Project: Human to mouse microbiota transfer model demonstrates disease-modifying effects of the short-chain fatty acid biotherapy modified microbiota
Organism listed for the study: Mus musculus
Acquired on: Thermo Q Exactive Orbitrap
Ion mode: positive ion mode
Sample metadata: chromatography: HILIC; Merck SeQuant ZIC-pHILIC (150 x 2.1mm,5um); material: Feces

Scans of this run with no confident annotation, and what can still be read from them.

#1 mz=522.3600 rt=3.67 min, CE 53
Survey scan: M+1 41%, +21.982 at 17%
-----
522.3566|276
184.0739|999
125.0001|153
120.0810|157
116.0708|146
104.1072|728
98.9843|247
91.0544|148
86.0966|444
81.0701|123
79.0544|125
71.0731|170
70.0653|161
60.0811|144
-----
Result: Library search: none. No confident formula. Low-mass fragments fit 120.0810 C8H10N+, 116.0708 C5H10NO2+, 104.1072 C5H14NO+, 91.0544 C7H7+, 86.0966 C5H12N+, 81.0701 C6H9+, 79.0544 C6H7+, 70.0653 C4H8N+, 60.0811 C3H10N+. Often a marker: 120.0810 (phenylalanine immonium), 104.1072 (choline), 70.0653 (proline immonium); isomers are possible.

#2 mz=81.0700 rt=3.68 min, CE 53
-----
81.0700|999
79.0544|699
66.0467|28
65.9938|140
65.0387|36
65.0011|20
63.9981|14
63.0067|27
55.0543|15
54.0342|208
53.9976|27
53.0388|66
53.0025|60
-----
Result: The ion is C6H9+. May be an in-source fragment. The spectrum may be mixed.

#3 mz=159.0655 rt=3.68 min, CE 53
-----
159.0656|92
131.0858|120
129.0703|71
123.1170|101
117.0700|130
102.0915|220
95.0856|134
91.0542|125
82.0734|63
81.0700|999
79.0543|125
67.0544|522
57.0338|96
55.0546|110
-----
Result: Best ion formula, uncertain: C7H11O4+. The spectrum may be mixed.
Fragment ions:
  55.0546 = C4H7+
  57.0338 = C3H5O+
  67.0544 = C5H7+
  79.0543 = C6H7+
  81.0700 = C6H9+
  159.0656 = precursor

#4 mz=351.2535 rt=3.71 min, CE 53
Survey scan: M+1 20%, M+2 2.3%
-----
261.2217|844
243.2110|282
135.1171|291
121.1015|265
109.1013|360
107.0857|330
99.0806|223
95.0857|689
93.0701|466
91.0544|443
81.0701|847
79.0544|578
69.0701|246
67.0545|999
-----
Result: Tentatively the lipid MG 18:3;O (C21H36O5, [M+H-H2O]+).
Fragment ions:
  67.0545 = C5H7+
  69.0701 = C5H9+
  79.0544 = C6H7+
  81.0701 = C6H9+
  91.0544 = C7H7+
  93.0701 = C7H9+
  95.0857 = C7H11+
  99.0806 = C6H11O+
  107.0857 = C8H11+
  109.1013 = C8H13+
  121.1015 = C9H13+
  135.1171 = C10H15+
  243.2110 = C18H27+
  261.2217 = C18H29O+

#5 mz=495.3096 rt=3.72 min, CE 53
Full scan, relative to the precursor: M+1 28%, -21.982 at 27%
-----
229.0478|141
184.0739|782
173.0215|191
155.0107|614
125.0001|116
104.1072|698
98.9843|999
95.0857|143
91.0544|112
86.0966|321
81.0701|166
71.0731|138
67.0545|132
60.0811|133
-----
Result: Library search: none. No confident formula. Low-mass fragments fit 104.1072 C5H14NO+, 95.0857 C7H11+, 91.0544 C7H7+, 86.0966 C5H12N+, 81.0701 C6H9+, 67.0545 C5H7+, 60.0811 C3H10N+. Often a marker: 104.1072 (choline); isomers are possible.

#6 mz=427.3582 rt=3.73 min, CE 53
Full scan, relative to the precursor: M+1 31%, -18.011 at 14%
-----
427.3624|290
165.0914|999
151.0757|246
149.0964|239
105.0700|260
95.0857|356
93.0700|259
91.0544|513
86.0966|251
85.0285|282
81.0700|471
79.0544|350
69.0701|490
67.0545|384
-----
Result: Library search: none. No confident formula. Low-mass fragments fit 165.0914 C10H13O2+, 151.0757 C9H11O2+, 149.0964 C10H13O+, 105.0700 C8H9+, 95.0857 C7H11+, 93.0700 C7H9+, 91.0544 C7H7+, 86.0966 C5H12N+, 85.0285 C4H5O2+, 81.0700 C6H9+, 79.0544 C6H7+, 69.0701 C5H9+, 67.0545 C5H7+. Often a marker: 91.0544 (benzyl or tropylium), 86.0966 (leucine or isoleucine immonium); isomers are possible.

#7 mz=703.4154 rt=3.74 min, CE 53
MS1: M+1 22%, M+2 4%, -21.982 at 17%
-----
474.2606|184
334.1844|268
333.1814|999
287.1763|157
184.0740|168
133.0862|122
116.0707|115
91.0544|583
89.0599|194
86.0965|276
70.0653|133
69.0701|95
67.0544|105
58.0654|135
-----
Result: Best ion formula, uncertain: C34H55N8O8+. The call may need more than this one scan.
Fragment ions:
  58.0654 = C3H8N+
  67.0544 = C5H7+
  69.0701 = C5H9+
  70.0653 = C4H8N+
  86.0965 = C5H12N+
  91.0544 = C7H7+
  116.0707 = C5H10NO2+
  287.1763 = C17H23N2O2+
  333.1814 = C18H25N2O4+
  474.2606 = C25H36N3O6+

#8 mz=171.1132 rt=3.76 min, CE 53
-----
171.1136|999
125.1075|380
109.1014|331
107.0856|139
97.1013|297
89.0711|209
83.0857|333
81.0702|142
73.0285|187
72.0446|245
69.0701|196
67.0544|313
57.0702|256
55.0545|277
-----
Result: Ion C8H15N2O2+, likely [M+H]+ of C8H14N2O2; structure open. The spectrum may be mixed.
Fragment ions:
  55.0545 = C4H7+
  57.0702 = C4H9+
  67.0544 = C5H7+
  69.0701 = C5H9+
  72.0446 = C3H6NO+
  73.0285 = C3H5O2+
  81.0702 = C6H9+
  83.0857 = C6H11+
  89.0711 = C3H9N2O+
  97.1013 = C7H13+
  125.1075 = C7H13N2+
  171.1136 = precursor

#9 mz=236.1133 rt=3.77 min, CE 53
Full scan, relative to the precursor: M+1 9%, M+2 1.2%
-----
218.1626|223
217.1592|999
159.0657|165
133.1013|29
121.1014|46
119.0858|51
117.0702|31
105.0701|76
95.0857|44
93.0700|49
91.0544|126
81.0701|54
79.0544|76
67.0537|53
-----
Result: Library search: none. No confident formula. Low-mass fragments fit 159.0657 C7H11O4+.

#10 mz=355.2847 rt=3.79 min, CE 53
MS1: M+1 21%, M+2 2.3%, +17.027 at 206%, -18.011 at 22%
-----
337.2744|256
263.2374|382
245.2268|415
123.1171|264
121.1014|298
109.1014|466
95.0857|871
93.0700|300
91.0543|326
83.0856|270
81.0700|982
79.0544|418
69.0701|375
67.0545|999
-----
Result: Ion C21H39O4+, likely [M+H]+ of C21H38O4; structure open.
Fragment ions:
  67.0545 = C5H7+
  69.0701 = C5H9+
  79.0544 = C6H7+
  81.0700 = C6H9+
  83.0856 = C6H11+
  91.0543 = C7H7+
  93.0700 = C7H9+
  95.0857 = C7H11+
  109.1014 = C8H13+
  121.1014 = C9H13+
  123.1171 = C9H15+
  245.2268 = C18H29+
  263.2374 = C18H31O+
  337.2744 = C21H37O3+

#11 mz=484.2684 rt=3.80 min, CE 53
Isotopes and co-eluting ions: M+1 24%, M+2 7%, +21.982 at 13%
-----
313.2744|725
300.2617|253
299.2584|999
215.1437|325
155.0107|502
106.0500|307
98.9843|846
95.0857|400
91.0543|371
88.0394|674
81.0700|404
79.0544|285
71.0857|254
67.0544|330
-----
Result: Tentatively the lipid LPS 15:0 (C21H42NO9P, [M+H]+).
Fragment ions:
  67.0544 = C5H7+
  71.0857 = C5H11+
  79.0544 = C6H7+
  81.0700 = C6H9+
  88.0394 = C3H6NO2+
  91.0543 = C7H7+
  95.0857 = C7H11+
  98.9843 = H4O4P+
  106.0500 = C3H8NO3+
  155.0107 = C3H8O5P+
  215.1437 = C15H19O+
  299.2584 = C18H35O3+
  313.2744 = C19H37O3+

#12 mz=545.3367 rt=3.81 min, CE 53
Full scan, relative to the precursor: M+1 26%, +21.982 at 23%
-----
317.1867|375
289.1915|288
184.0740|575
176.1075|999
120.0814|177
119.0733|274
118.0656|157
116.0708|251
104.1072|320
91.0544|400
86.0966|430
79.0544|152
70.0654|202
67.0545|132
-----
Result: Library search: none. No confident formula. Low-mass fragments fit 120.0814 C8H10N+, 118.0656 C8H8N+, 116.0708 C5H10NO2+, 104.1072 C5H14NO+, 91.0544 C7H7+, 86.0966 C5H12N+, 79.0544 C6H7+, 70.0654 C4H8N+, 67.0545 C5H7+. Often a marker: 120.0814 (phenylalanine immonium), 104.1072 (choline), 91.0544 (benzyl or tropylium); isomers are possible.

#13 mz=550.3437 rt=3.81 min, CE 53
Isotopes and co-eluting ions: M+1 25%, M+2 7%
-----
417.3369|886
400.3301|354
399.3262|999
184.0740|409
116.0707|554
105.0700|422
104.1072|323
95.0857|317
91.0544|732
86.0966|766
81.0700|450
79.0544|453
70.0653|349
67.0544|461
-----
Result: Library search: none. No confident formula. Low-mass fragments fit 116.0707 C5H10NO2+, 105.0700 C8H9+, 104.1072 C5H14NO+, 95.0857 C7H11+, 91.0544 C7H7+, 86.0966 C5H12N+, 81.0700 C6H9+, 79.0544 C6H7+, 70.0653 C4H8N+, 67.0544 C5H7+. Often a marker: 104.1072 (choline), 91.0544 (benzyl or tropylium), 70.0653 (proline immonium); isomers are possible.

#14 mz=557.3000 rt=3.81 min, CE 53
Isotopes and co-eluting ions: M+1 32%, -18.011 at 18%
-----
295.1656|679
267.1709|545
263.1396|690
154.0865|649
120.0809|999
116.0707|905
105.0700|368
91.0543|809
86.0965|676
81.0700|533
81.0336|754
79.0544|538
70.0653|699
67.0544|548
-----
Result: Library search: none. Formula candidates: C27H46N2O8P+, score 0.11. Low-mass fragments fit 154.0865 C8H12NO2+, 120.0809 C8H10N+, 116.0707 C5H10NO2+, 105.0700 C8H9+, 91.0543 C7H7+, 86.0965 C5H12N+, 81.0700 C6H9+, 81.0336 C5H5O+, 79.0544 C6H7+, 70.0653 C4H8N+, 67.0544 C5H7+. Often a marker: 120.0809 (phenylalanine immonium), 91.0543 (benzyl or tropylium), 86.0965 (leucine or isoleucine immonium); isomers are possible.

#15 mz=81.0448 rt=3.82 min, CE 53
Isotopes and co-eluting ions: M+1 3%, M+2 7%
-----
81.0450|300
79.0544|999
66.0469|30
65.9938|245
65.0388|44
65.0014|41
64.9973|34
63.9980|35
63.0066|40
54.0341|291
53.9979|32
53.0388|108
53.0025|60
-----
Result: Ion C4H5N2+, likely [M+H]+ of C4H4N2; structure open.

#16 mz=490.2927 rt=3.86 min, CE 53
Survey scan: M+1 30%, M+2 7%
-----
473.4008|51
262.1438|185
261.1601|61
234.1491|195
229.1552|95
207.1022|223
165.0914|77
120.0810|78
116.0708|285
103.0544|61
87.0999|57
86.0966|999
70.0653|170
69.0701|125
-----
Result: Ion C26H40N3O6+, likely [M+H]+ of C26H39N3O6; structure open. Class: Carboxylic acids and derivatives.
Fragment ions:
  69.0701 = C5H9+
  70.0653 = C4H8N+
  86.0966 = C5H12N+
  103.0544 = C8H7+
  116.0708 = C5H10NO2+
  120.0810 = C8H10N+
  165.0914 = C10H13O2+
  207.1022 = C12H15O3+
  229.1552 = C11H21N2O3+
  234.1491 = C14H20NO2+
  261.1601 = C15H21N2O2+
  262.1438 = C15H20NO3+

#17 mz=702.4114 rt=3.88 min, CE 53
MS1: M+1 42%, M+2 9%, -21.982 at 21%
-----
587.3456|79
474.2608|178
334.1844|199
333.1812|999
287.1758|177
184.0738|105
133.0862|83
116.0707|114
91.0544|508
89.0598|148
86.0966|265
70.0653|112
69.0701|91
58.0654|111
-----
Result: Ion C36H56N5O9+, likely [M+H]+ of C36H55N5O9; structure open.
Fragment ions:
  58.0654 = C3H8N+
  69.0701 = C5H9+
  70.0653 = C4H8N+
  86.0966 = C5H12N+
  91.0544 = C7H7+
  116.0707 = C5H10NO2+
  287.1758 = C17H23N2O2+
  333.1812 = C18H25N2O4+
  474.2608 = C25H36N3O6+
  587.3456 = C31H47N4O7+

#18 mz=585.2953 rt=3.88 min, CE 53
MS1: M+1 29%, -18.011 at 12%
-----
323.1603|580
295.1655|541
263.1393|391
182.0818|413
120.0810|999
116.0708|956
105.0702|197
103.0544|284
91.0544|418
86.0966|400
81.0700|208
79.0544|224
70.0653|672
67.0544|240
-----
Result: Best ion formula, uncertain: C30H41N4O8+.
Fragment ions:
  67.0544 = C5H7+
  70.0653 = C4H8N+
  79.0544 = C6H7+
  81.0700 = C6H9+
  86.0966 = C5H12N+
  91.0544 = C7H7+
  103.0544 = C8H7+
  105.0702 = C8H9+
  116.0708 = C5H10NO2+
  120.0810 = C8H10N+
  182.0818 = C9H12NO3+
  263.1393 = C14H19N2O3+
  295.1655 = C15H23N2O4+
  323.1603 = C16H23N2O5+

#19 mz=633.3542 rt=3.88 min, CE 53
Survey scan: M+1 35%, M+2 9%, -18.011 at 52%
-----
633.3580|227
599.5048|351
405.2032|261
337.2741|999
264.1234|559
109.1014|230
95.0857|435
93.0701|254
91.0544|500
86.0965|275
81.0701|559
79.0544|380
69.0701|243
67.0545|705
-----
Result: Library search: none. Formula candidates: C37H49N2O7+, score 0.39. Low-mass fragments fit 109.1014 C8H13+, 95.0857 C7H11+, 93.0701 C7H9+, 91.0544 C7H7+, 86.0965 C5H12N+, 81.0701 C6H9+, 79.0544 C6H7+, 69.0701 C5H9+, 67.0545 C5H7+. Often a marker: 91.0544 (benzyl or tropylium), 86.0965 (leucine or isoleucine immonium); isomers are possible.

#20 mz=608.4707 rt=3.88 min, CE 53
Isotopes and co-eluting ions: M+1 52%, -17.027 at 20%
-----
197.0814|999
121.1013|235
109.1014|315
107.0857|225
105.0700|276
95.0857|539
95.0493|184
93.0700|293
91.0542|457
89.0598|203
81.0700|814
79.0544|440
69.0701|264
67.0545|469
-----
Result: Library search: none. No confident formula. Low-mass fragments fit 121.1013 C9H13+, 109.1014 C8H13+, 107.0857 C8H11+, 105.0700 C8H9+, 95.0857 C7H11+, 95.0493 C6H7O+, 93.0700 C7H9+, 91.0542 C7H7+, 89.0598 C4H9O2+, 81.0700 C6H9+, 79.0544 C6H7+, 69.0701 C5H9+, 67.0545 C5H7+. Often a marker: 91.0542 (benzyl or tropylium), 89.0598 (polyethylene glycol unit); isomers are possible.

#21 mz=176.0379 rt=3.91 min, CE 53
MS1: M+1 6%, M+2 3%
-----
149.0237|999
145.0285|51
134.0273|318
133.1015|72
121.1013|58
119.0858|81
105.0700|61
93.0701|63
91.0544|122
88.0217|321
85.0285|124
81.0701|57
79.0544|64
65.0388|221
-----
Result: Best ion formula, uncertain: C6H10NO3S+. The call may need more than this one scan. Much of the strong signal is not assigned to this ion.

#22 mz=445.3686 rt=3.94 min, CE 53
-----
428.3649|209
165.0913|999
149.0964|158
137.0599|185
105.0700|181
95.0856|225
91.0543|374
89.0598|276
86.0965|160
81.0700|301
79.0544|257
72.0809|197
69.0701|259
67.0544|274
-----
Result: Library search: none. No confident formula. Low-mass fragments fit 165.0913 C10H13O2+, 149.0964 C10H13O+, 105.0700 C8H9+, 95.0856 C7H11+, 91.0543 C7H7+, 89.0598 C4H9O2+, 86.0965 C5H12N+, 81.0700 C6H9+, 79.0544 C6H7+, 72.0809 C4H10N+, 69.0701 C5H9+, 67.0544 C5H7+. Often a marker: 91.0543 (benzyl or tropylium), 89.0598 (polyethylene glycol unit), 86.0965 (leucine or isoleucine immonium); isomers are possible. The spectrum may be mixed.

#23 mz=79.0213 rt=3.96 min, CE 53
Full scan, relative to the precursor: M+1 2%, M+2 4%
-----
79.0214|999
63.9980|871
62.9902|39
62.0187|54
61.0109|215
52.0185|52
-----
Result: C2H6OS, seen as [M+H]+; assigned to Dimethyl sulfoxide, C[S+](C)[O-].
Candidates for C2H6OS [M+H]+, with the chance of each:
  Dimethyl sulfoxide, C[S+](C)[O-] (90%)
  other (10%)
Fragment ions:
  61.0109 = C2H5S+
  62.9902 = CH3OS+
  79.0214 = precursor

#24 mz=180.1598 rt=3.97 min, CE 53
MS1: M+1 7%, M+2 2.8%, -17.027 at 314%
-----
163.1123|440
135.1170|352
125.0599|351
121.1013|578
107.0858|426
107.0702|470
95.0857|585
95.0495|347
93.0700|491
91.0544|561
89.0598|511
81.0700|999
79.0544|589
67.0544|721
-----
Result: Best ion formula, uncertain: C8H22NO3+.
Fragment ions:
  67.0544 = C5H7+
  79.0544 = C6H7+
  81.0700 = C6H9+
  89.0598 = C4H9O2+
  93.0700 = C7H9+
  95.0857 = C7H11+
  107.0702 = C4H11O3+

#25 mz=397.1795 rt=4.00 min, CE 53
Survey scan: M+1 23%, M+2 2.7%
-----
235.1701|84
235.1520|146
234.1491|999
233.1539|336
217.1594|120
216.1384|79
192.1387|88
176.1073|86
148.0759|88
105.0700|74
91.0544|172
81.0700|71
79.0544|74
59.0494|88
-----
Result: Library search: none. Formula candidates: C19H29N2O5S+, score 0.75. If C19H29N2O5S+: assigned ions: 235.1701 C15H23O2+, 234.1491 C14H20NO2+, 233.1539 C15H21O2+, 217.1594 C15H21O+, 216.1384 C14H18NO+, 192.1387 C12H18NO+, 176.1073 C11H14NO+, 148.0759 C9H10NO+, 105.0700 C8H9+, 91.0544 C7H7+, 81.0700 C6H9+, 79.0544 C6H7+, 59.0494 C3H7O+.

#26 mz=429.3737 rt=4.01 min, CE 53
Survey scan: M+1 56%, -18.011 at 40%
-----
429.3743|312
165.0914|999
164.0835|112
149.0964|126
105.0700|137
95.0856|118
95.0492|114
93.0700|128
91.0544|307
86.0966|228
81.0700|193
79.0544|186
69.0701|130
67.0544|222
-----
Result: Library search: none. No confident formula. Low-mass fragments fit 165.0914 C10H13O2+, 149.0964 C10H13O+, 105.0700 C8H9+, 95.0856 C7H11+, 95.0492 C6H7O+, 93.0700 C7H9+, 91.0544 C7H7+, 86.0966 C5H12N+, 81.0700 C6H9+, 79.0544 C6H7+, 69.0701 C5H9+, 67.0544 C5H7+. Often a marker: 91.0544 (benzyl or tropylium), 86.0966 (leucine or isoleucine immonium); isomers are possible.

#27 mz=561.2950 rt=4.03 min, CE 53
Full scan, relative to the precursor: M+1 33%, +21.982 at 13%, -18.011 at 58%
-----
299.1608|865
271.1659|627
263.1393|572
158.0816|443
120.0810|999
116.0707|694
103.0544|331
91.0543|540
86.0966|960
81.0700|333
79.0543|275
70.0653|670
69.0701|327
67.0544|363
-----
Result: Best ion formula, uncertain: C28H41N4O8+.
Fragment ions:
  67.0544 = C5H7+
  69.0701 = C5H9+
  70.0653 = C4H8N+
  79.0543 = C6H7+
  81.0700 = C6H9+
  86.0966 = C5H12N+
  91.0543 = C7H7+
  103.0544 = C8H7+
  116.0707 = C5H10NO2+
  120.0810 = C8H10N+
  158.0816 = C7H12NO3+
  263.1393 = C14H19N2O3+
  271.1659 = C13H23N2O4+
  299.1608 = C14H23N2O5+

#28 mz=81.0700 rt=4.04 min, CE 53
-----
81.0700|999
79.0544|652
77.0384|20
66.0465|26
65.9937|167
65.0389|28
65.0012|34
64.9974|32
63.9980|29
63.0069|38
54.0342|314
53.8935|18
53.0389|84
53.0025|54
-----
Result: The ion is C6H9+. May be an in-source fragment. The spectrum may be mixed.

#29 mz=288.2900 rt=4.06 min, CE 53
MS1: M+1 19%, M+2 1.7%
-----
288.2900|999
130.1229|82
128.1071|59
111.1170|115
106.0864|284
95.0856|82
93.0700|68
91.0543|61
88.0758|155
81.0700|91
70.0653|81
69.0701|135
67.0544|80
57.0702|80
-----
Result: Best ion formula, uncertain: C17H38NO2+.
Candidates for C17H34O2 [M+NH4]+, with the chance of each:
  FA 17:0, CCCCCCCCCCCCCCCCC(=O)O (26%)
  Methyl hexadecanoate, CCCCCCCCCCCCCCCC(=O)OC (4%)
  other (70%)
Fragment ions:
  57.0702 = C4H9+
  67.0544 = C5H7+
  69.0701 = C5H9+
  70.0653 = C4H8N+
  81.0700 = C6H9+
  88.0758 = C4H10NO+
  93.0700 = C7H9+
  95.0856 = C7H11+
  106.0864 = C4H12NO2+
  111.1170 = C8H15+
  128.1071 = C7H14NO+
  130.1229 = C7H16NO+
  288.2900 = precursor
